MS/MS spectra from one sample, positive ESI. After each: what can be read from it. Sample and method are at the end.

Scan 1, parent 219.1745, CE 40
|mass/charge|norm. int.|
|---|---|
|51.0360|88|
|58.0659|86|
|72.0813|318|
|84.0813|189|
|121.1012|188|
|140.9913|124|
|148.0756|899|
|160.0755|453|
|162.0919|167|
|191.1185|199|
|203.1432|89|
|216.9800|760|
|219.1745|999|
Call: By mass alone: 121.1012 C9H13+. No confident formula. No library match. The spectrum may be mixed. RT 18 s.

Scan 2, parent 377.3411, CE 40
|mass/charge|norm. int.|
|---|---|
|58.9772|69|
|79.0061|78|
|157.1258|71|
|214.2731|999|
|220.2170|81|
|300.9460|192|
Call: Ion formula probably C25H45O2+. This scan alone may not settle the call. Some main peaks are unassigned, so the spectrum may be mixed. RT 18 s.

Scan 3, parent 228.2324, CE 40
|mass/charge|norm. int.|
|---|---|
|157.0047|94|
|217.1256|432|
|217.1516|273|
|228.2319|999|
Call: Ion formula probably C14H30NO+. This scan alone may not settle the call. RT 18 s.

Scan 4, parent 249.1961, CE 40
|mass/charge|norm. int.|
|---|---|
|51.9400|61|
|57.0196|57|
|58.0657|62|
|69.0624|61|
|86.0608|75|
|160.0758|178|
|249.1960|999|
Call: Ion formula probably C15H25N2O+. This scan alone may not settle the call. The spectrum may be mixed. RT 18 s.

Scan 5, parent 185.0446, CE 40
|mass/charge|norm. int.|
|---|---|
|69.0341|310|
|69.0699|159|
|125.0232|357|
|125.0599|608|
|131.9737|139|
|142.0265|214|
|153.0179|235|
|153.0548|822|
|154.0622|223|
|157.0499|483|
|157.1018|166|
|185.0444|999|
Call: Likely formula C8H8O5 ([M+H]+, ion C8H9O5+). (p = 0.86) The spectrum may be mixed. RT 19 s.
Peak assignments: 185.0444 C8H9O5+ (precursor); 157.0499 C7H9O4+ (CO lost); 153.0179 C7H5O4+ (CH4O lost); 142.0265 C6H6O4+•; 125.0232 C6H5O3+ (C2H4O2 lost); 69.0699 C5H9+; 69.0341 C4H5O+
Structure candidates for C8H8O5 [M+H]+, most likely first: 2-hydroxy-3,5-dimethoxycyclohexa-2,5-diene-1,4-dione, COC1=CC(=O)C(O)=C(OC)C1=O 0.36; COC1=C(C)C(=O)C(O)=C(O)C1=O 0.06; Spinulosin, COC1=C(O)C(=O)C(C)=C(O)C1=O 0.04; other 0.54

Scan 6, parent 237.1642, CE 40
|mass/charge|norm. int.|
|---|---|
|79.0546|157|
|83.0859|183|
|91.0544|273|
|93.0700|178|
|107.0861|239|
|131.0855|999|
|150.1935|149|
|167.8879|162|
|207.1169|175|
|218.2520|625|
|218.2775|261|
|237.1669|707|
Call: By mass alone: 131.0855 C10H11+, 107.0861 C8H11+, 93.0700 C7H9+, 91.0544 C7H7+, 79.0546 C6H7+. No confident formula. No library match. The spectrum may be mixed. RT 19 s.

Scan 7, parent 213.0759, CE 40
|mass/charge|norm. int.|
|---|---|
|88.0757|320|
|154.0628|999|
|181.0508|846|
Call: Likely Methyl syringate, COC(=O)c1cc(OC)c(O)c(OC)c1 (C10H12O5, [M+H]+). Class: Benzene and substituted derivatives. (p = 0.71) The spectrum may be mixed. RT 19 s.
Peak assignments: 181.0508 C9H9O4+ (CH4O lost); 154.0628 C8H10O3+•
Structure candidates for C10H12O5 [M+H]+, most likely first: Methyl syringate, COC(=O)c1cc(OC)c(O)c(OC)c1 0.71; other 0.29

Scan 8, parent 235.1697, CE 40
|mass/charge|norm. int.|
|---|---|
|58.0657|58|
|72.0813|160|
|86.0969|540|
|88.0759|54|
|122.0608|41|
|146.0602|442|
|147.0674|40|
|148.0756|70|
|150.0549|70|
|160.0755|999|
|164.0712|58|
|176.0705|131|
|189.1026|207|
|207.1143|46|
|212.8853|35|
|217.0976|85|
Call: By mass alone: 86.0969 C5H12N+, 72.0813 C4H10N+, 58.0657 C3H8N+. No confident formula. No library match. The spectrum may be mixed. RT 19 s.

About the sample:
Organism or sample type: Triticum aestivum
Acquired on: Thermo Q Exactive HF-X Orbitrap
Material: grain
Strain: Zhengmai 7698
Extract: 80% methanol
Method: positive polarity, C18
Sample: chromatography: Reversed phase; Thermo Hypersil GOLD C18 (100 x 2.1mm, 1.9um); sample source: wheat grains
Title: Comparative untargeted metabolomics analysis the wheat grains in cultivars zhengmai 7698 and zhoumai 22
